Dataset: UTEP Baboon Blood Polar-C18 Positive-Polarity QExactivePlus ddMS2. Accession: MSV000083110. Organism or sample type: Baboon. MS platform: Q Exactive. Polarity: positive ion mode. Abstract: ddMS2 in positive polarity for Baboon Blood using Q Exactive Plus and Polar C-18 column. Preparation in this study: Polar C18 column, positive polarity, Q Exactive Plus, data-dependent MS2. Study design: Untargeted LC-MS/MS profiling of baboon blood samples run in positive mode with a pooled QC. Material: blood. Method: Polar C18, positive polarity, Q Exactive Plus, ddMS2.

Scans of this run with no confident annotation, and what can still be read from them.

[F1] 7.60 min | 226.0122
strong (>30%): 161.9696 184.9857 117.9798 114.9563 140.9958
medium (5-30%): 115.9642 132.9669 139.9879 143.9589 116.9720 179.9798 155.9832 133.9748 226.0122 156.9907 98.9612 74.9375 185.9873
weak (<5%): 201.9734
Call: Reads as inorganic or metal-containing ion. Estimated probability 0.80.

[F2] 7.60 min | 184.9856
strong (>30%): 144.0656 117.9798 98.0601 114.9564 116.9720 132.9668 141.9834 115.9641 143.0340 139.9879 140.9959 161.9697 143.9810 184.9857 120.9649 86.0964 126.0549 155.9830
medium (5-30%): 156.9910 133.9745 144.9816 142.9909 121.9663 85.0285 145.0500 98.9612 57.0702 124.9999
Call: Reads as inorganic or metal-containing ion. This scan alone may not settle the call. Estimated probability 0.78.

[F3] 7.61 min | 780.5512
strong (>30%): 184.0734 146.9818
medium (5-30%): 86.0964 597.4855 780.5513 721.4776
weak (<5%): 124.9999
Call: Likely the lipid PC 36:5 (C44H78NO8P, [M+H]+). Estimated probability 0.81.

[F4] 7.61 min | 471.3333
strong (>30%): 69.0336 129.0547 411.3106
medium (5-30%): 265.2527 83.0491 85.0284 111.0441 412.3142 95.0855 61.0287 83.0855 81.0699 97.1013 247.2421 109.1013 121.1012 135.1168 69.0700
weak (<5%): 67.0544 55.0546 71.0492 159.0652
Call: Neutral losses: C2H4O2 to 411.3106. Tentative composition C26H47O7+. This ion alone may not settle the call. Estimated probability 0.63.

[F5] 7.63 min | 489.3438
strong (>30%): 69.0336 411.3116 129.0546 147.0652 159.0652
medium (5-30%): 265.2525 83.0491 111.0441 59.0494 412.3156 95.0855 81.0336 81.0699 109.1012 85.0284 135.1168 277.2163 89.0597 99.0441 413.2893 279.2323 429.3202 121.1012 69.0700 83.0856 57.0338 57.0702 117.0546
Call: C26H49O8+; most likely C26H48O8 as [M+H]+. No structure assigned. Class: Fatty Acyls. Estimated probability 0.87.

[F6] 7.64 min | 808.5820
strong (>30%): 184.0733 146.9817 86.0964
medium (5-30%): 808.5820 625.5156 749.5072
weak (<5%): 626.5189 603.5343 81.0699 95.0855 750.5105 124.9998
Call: Neutral losses: C3H9N to 749.5072. Tentative composition C44H84NNaO8P+. Estimated probability 0.52.

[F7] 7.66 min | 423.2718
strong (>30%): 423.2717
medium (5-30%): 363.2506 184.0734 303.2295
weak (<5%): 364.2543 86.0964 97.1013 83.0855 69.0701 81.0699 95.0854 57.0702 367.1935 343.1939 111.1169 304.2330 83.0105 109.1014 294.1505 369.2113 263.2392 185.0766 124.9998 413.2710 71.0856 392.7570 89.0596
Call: Neutral losses: C2H4O2 to 363.2506. By mass alone: 97.1013 C7H13+, 86.0964 C5H12N+, 83.0855 C6H11+, 81.0699 C6H9+, 69.0701 C5H9+. Formula: undetermined. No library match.

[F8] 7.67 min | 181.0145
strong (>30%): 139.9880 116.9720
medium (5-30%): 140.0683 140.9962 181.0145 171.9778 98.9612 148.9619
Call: Reads as inorganic or metal-containing ion. Estimated probability 0.80.

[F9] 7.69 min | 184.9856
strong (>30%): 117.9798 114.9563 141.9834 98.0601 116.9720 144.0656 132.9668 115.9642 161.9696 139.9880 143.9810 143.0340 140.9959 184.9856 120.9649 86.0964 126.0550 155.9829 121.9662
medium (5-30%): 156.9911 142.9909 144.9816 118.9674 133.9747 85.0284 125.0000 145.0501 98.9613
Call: Reads as inorganic or metal-containing ion. Estimated probability 0.80.

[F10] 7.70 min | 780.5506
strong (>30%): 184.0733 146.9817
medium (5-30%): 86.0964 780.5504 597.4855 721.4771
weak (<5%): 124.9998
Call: Likely the lipid PC 36:5 (C44H78NO8P, [M+H]+). Estimated probability 0.81.

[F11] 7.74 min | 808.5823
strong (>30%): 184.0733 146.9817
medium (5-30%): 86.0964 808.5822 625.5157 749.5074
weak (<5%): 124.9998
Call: Tentative composition C44H84NNaO8P+. Estimated probability 0.52.

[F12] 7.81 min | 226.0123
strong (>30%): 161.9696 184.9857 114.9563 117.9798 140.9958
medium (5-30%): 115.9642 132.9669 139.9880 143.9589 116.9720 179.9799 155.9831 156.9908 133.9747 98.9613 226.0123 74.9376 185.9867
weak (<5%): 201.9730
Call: Reads as inorganic or metal-containing ion. Estimated probability 0.80.

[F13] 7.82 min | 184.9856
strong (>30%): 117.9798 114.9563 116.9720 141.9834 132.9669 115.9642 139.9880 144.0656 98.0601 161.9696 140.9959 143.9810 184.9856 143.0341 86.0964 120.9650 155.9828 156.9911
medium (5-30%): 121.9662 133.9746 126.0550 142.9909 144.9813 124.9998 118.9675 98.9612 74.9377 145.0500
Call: Reads as inorganic or metal-containing ion. Estimated probability 0.65.

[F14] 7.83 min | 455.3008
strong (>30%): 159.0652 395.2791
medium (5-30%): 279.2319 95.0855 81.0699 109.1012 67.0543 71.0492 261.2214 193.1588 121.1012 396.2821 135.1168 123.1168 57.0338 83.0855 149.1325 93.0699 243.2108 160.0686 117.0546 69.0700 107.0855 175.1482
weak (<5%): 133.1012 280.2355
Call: Neutral losses: C2H4O2 to 395.2791. Tentative composition C25H43O7+.

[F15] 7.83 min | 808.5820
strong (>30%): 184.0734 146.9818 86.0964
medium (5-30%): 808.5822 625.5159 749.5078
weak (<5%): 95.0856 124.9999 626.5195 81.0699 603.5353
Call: Neutral losses: C3H9N to 749.5078. Tentative composition C44H84NNaO8P+. Estimated probability 0.52.
